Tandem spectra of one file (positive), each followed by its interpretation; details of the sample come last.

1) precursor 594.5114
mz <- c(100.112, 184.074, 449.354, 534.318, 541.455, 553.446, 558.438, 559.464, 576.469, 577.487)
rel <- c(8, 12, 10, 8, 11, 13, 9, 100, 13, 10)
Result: By mass alone: 100.112 C6H14N+. tR 128 s.

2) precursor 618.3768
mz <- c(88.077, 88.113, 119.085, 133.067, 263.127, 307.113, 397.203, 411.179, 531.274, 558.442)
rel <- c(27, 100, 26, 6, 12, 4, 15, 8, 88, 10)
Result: Formula candidates: C38H52NO6+, score 0.26. By mass alone: 119.085 C9H11+, 88.113 C5H14N+, 88.077 C4H10NO+. tR 130 s.

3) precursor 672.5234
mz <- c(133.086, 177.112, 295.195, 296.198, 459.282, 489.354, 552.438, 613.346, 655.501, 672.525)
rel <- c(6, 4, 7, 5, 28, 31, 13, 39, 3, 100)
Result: Likely formula C34H70O11 ([M+NH4]+, ion C34H74NO11+). tR 131 s.

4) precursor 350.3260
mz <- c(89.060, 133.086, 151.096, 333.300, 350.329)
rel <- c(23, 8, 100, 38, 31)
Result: Tentatively 2-[2-(2-tridecoxyethoxy)ethoxy]ethanol, CCCCCCCCCCCCCOCCOCCOCCO or a related isomer (C19H40O4, [M+NH4]+). tR 132 s.
Possible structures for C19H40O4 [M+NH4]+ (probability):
- 2-[2-(2-tridecoxyethoxy)ethoxy]ethanol, CCCCCCCCCCCCCOCCOCCOCCO, p=0.51
- other, p=0.49
Peak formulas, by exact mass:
- 151.096 C6H15O4+ (C13H29N lost)
- 333.300 C19H41O4+ (NH3 lost)
- 350.329 C19H44NO4+ (precursor)

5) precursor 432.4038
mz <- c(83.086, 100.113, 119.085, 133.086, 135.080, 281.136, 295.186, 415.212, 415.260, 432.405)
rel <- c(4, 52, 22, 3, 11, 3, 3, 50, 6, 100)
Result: Best ion formula, uncertain: C25H54NO4+. tR 133 s.
Peak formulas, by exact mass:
- 83.086 C6H11+
- 100.113 C6H14N+
- 119.085 C9H11+
- 135.080 C9H11O+
- 432.405 C25H54NO4+ (precursor)

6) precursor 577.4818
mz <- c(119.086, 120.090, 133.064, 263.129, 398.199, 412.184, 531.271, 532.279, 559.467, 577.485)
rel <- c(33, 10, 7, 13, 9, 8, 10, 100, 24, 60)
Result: The ion is C36H65O5+. This scan alone may not settle the call. tR 133 s.

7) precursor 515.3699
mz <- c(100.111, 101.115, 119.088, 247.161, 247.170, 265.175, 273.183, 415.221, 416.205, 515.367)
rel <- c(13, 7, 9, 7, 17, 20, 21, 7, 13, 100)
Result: By mass alone: 100.111 C6H14N+. tR 135 s.

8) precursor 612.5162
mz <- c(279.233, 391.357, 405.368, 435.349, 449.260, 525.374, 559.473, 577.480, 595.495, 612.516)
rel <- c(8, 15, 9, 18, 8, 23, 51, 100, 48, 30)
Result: Best ion formula, uncertain: C36H70NO6+. Another ion of the same compound would help confirm this. tR 136 s.

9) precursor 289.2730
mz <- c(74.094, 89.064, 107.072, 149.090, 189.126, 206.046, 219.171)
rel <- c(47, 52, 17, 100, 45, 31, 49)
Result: Best ion formula, uncertain: C17H37O3+. This scan alone may not settle the call. tR 137 s.

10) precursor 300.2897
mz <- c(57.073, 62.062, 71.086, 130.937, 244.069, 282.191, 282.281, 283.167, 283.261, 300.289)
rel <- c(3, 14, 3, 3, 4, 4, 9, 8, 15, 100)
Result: The ion is C18H38NO2+. This scan alone may not settle the call. tR 137 s.

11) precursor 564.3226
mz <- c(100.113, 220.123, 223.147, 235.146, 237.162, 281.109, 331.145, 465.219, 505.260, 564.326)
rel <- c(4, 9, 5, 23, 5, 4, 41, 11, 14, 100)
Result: By mass alone: 100.113 C6H14N+. tR 138 s.

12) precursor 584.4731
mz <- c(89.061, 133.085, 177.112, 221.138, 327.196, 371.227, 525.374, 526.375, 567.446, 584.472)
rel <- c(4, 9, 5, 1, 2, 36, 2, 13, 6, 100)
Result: Tentatively CCCCCCCCCCCCCCOCCOCCOCCOCCOCCOCCOCCOCCO or a related isomer (C30H62O9, [M+NH4]+). tR 138 s.
Possible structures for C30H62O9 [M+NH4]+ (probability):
- CCCCCCCCCCCCCCOCCOCCOCCOCCOCCOCCOCCOCCO, p=0.39
- CCCCCCCCCCCCC(C)OCCOCCOCCOCCOCCOCCOCCOCCO (in silico), p=0.05
- other, p=0.56
Peak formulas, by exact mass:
- 89.061 C4H9O2+
- 177.112 C8H17O4+
- 371.227 C16H35O9+
- 567.446 C30H63O9+ (NH3 lost)
- 584.472 C30H66NO9+ (precursor)

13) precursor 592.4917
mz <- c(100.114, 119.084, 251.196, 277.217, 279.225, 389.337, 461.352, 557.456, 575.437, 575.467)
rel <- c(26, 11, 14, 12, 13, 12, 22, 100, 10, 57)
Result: The ion is C36H66NO5+. This scan alone may not settle the call. tR 138 s.
Possible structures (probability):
- CC(C(O)C(O)C(O)C(O)C(O)CN)C1CCC2(C)C1CCC1(C)C2CCC2C3(C)CCC(C)C(C)(C)C3CCC21C as [M+H]+, p=0.16
- 2-heptacosyl-2,5,7-trihydroxy-3H-chromen-4-one, CCCCCCCCCCCCCCCCCCCCCCCCCCCC1(O)CC(=O)c2c(O)cc(O)cc2O1 as [M+NH4]+, p=0.03
- other, p=0.81
Peak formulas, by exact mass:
- 277.217 C18H29O2+
- 461.352 C28H47NO4+•
- 557.456 C36H61O4+ (H2O + NH3 lost)
- 575.467 C36H63O5+ (NH3 lost)

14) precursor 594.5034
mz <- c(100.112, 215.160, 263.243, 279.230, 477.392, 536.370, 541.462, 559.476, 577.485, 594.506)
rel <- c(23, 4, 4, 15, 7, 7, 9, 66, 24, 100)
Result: Best ion formula, uncertain: C36H68NO5+. This scan alone may not settle the call. tR 138 s.
Peak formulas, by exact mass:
- 477.392 C30H53O4+ (C6H15NO lost)
- 541.462 C36H61O3+ (2 H2O + NH3 lost)
- 559.476 C36H63O4+ (H2O + NH3 lost)
- 577.485 C36H65O5+ (NH3 lost)
- 594.506 C36H68NO5+ (precursor)

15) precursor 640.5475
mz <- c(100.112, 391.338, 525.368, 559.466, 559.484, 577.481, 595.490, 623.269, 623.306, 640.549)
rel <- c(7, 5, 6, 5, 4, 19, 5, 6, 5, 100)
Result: Losses from the precursor: C2H7N to 595.490. By mass alone: 100.112 C6H14N+. tR 139 s.

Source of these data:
Source: Homo sapiens
Study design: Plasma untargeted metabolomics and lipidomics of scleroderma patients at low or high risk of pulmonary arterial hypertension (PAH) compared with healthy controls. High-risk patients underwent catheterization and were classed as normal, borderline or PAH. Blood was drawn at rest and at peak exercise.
Clinical group: scleroderma, low risk of PAH
Method: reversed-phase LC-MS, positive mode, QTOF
Treatment: rest
Material: plasma
Study: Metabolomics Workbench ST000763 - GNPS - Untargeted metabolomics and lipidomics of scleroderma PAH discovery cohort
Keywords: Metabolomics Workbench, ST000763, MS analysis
